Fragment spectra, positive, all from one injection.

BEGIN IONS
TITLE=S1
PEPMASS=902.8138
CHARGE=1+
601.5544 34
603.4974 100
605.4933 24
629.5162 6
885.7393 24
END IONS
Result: C57H108NO6+; most likely C57H104O6 as [M+NH4]+. No structure assigned. Likely class: Glycerolipids. A better scan would help confirm this. tR 1688 s.
Peak formulas, by exact mass: m/z 603.4974 C38H67O5+; m/z 601.5544 C40H73O3+

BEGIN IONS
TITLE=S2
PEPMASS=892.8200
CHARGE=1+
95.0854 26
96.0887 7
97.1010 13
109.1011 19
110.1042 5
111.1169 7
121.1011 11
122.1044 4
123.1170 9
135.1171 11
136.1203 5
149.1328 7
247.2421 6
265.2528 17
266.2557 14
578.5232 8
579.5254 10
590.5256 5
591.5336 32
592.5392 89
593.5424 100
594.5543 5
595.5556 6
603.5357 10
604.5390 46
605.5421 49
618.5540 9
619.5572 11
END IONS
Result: Best ion formula, uncertain: C56H108NO6+. The selected precursor is its M+2 isotope peak. tR 1697 s.

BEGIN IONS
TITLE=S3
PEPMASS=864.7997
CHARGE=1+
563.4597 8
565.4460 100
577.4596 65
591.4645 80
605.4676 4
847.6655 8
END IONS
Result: Best ion formula, uncertain: C54H106NO6+. A better scan would help confirm this. Much of the strong signal is not assigned to this ion. tR 1695 s.

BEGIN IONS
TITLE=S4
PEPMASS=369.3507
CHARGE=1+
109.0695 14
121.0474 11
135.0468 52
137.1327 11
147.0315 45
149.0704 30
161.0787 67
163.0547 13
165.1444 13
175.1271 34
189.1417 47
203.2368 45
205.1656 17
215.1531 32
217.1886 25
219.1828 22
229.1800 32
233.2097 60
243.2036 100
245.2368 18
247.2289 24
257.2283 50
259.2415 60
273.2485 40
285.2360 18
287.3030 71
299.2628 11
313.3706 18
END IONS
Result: Ion formula C27H45+; adduct and structure open. A better scan would help confirm this. Much of the strong signal is not assigned to this ion. tR 1707 s.

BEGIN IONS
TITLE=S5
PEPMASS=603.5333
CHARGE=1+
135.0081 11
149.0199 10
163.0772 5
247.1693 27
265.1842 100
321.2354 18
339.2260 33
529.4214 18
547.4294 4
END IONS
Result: Best ion formula, uncertain: C39H71O4+. A better scan would help confirm this. Much of the strong signal is not assigned to this ion. tR 1686 s.

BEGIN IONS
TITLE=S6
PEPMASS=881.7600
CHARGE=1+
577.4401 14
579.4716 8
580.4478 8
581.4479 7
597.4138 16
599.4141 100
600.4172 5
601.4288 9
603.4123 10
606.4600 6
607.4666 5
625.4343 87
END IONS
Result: Best ion formula, uncertain: C57H101O6+. A better scan would help confirm this. Much of the strong signal is not assigned to this ion. tR 1691 s.

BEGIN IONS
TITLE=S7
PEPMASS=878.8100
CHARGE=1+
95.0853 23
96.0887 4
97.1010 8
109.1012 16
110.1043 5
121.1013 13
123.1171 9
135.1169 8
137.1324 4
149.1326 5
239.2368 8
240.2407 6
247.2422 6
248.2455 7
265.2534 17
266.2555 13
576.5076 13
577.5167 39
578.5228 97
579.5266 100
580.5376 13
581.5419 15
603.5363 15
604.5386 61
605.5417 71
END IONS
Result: Best ion formula, uncertain: C55H106NO6+. The selected precursor is its M+2 isotope peak. tR 1691 s.

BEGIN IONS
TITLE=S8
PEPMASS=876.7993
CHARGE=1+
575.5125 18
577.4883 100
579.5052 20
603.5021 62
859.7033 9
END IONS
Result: Best ion formula, uncertain: C55H106NO6+. tR 1699 s.

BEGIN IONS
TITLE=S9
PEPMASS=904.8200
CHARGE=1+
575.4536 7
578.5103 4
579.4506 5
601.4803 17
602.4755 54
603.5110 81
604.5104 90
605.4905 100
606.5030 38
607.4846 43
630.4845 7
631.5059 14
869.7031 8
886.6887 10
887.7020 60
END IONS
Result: Best ion formula, uncertain: C57H108NO6+. The selected precursor is its M+2 isotope peak. tR 1694 s.

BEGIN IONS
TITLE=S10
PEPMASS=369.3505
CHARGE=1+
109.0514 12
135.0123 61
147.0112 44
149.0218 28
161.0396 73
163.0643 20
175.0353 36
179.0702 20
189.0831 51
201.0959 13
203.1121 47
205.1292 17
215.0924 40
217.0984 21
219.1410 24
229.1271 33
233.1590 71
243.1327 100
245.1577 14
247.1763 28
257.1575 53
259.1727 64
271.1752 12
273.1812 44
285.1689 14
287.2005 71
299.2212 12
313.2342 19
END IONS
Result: Ion formula C27H45+; adduct and structure open. A better scan would help confirm this. Much of the strong signal is not assigned to this ion. tR 1698 s.

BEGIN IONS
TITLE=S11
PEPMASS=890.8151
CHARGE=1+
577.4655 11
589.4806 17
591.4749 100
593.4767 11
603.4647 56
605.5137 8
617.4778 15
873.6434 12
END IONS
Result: Ion formula C56H108NO6+; adduct and structure open. A better scan would help confirm this. Much of the strong signal is not assigned to this ion. tR 1705 s.

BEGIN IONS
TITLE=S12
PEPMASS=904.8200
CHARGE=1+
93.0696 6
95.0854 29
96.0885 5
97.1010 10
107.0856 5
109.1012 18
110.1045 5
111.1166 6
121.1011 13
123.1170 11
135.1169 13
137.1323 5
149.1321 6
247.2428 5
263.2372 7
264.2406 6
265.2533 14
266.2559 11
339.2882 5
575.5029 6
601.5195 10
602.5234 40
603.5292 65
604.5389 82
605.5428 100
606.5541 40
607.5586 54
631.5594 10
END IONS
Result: Ion formula C57H108NO6+; adduct and structure open. The selected precursor is its M+2 isotope peak. tR 1694 s.

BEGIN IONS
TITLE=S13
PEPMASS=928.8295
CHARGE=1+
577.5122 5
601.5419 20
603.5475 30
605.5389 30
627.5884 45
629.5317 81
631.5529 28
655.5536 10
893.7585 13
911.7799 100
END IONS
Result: Best ion formula, uncertain: C59H110NO6+. A better scan would help confirm this. tR 1692 s.

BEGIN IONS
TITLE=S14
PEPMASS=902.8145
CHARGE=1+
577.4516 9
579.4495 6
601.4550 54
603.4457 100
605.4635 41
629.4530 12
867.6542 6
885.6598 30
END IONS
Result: Best ion formula, uncertain: C57H108NO6+. Much of the strong signal is not assigned to this ion. tR 1699 s.

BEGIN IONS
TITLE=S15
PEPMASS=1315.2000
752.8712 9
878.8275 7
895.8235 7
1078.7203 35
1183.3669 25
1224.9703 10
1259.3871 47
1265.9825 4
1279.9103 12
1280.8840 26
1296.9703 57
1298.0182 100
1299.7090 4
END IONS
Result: Ion formula C90H156NO4+; adduct and structure open. Another ion of the same compound would help confirm this. Much of the strong signal is not assigned to this ion. tR 1701 s.

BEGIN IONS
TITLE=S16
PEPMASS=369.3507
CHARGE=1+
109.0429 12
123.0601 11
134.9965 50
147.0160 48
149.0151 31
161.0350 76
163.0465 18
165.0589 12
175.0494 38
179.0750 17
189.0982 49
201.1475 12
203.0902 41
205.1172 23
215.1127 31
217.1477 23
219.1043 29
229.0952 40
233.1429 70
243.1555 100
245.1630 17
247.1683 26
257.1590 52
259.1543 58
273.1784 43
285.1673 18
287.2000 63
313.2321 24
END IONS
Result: Ion formula C27H45+; adduct and structure open. A better scan would help confirm this. Much of the strong signal is not assigned to this ion. tR 1690 s.

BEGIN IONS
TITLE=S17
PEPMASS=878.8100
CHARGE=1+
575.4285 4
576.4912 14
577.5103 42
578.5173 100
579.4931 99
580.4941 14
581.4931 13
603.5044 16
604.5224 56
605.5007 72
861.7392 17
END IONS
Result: Best ion formula, uncertain: C55H106NO6+. The selected precursor is its M+2 isotope peak. tR 1692 s.

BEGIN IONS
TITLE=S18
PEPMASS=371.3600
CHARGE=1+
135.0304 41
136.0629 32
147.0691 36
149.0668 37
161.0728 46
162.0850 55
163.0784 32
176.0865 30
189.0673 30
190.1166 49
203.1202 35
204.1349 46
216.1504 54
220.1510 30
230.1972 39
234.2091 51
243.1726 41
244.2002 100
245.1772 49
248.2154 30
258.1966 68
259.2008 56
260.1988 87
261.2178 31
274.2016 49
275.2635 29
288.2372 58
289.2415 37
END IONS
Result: Small ions: 135.0304 C5H3N4O+. tR 1701 s.

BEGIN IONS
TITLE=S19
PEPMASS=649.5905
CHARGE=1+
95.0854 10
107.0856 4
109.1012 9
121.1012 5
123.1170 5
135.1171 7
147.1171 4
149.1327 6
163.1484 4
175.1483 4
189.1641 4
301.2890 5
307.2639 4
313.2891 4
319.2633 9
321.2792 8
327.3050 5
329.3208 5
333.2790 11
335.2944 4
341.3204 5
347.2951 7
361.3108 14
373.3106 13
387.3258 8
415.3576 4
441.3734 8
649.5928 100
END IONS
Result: Best ion formula, uncertain: C45H77O2+. tR 1706 s.
Peak formulas, by exact mass: m/z 649.5928 precursor; m/z 441.3734 C30H49O2+; m/z 415.3576 C28H47O2+; m/z 387.3258 C26H43O2+; m/z 373.3106 C25H41O2+; m/z 361.3108 C24H41O2+; m/z 347.2951 C23H39O2+; m/z 341.3204 C25H41+; m/z 335.2944 C22H39O2+; m/z 333.2790 C22H37O2+; m/z 329.3208 C24H41+; m/z 327.3050 C24H39+; m/z 321.2792 C21H37O2+; m/z 319.2633 C21H35O2+; m/z 313.2891 C23H37+; m/z 307.2639 C20H35O2+; m/z 301.2890 C22H37+; m/z 189.1641 C14H21+; m/z 175.1483 C13H19+; m/z 163.1484 C12H19+; m/z 149.1327 C11H17+; m/z 147.1171 C11H15+; m/z 135.1171 C10H15+; m/z 123.1170 C9H15+; m/z 121.1012 C9H13+; m/z 109.1012 C8H13+; m/z 107.0856 C8H11+; m/z 95.0854 C7H11+

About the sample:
Organism or sample type: Homo sapiens
Acquired on: LTQ Velos ETD
Study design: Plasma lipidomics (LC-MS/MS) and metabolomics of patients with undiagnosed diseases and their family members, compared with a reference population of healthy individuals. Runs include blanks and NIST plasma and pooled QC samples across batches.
Method: LC-MS/MS lipidomics, positive mode
Material: blood plasma
Clinical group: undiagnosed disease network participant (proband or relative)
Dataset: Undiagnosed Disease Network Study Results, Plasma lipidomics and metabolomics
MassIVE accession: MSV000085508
